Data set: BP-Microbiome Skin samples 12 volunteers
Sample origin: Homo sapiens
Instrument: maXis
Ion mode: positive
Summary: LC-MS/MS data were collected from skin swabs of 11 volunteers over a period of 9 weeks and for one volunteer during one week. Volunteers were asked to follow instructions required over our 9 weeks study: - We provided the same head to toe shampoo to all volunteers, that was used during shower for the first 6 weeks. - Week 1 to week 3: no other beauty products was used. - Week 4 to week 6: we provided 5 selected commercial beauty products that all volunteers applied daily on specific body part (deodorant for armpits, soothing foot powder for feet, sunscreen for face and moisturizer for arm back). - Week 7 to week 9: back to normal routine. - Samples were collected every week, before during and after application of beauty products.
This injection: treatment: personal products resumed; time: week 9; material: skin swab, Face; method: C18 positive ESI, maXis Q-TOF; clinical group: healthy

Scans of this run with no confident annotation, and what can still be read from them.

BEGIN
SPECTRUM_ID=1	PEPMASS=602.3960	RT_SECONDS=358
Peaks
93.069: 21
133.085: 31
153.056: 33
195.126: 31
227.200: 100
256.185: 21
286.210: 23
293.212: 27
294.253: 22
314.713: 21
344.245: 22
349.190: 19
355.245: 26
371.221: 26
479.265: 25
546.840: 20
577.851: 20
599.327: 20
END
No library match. No confident formula.

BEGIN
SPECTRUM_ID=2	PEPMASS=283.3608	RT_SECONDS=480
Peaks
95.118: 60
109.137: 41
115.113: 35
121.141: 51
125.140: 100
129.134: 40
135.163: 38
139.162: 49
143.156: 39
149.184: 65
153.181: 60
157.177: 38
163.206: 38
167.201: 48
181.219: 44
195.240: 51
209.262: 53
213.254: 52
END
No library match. No confident formula.

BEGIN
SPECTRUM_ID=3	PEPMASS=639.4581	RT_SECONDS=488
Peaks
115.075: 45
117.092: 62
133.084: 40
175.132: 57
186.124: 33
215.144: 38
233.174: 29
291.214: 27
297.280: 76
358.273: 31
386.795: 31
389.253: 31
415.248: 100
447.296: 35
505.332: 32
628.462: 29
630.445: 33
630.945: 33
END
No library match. No confident formula. Low-mass fragments fit 117.092 C6H13O2+.

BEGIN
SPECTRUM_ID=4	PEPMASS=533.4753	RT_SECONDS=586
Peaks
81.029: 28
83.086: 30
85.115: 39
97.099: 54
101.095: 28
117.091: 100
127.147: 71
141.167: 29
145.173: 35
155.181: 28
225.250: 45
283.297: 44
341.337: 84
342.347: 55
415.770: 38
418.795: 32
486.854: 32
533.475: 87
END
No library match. No confident formula. Low-mass fragments fit 127.147 C9H19+, 83.086 C6H11+.
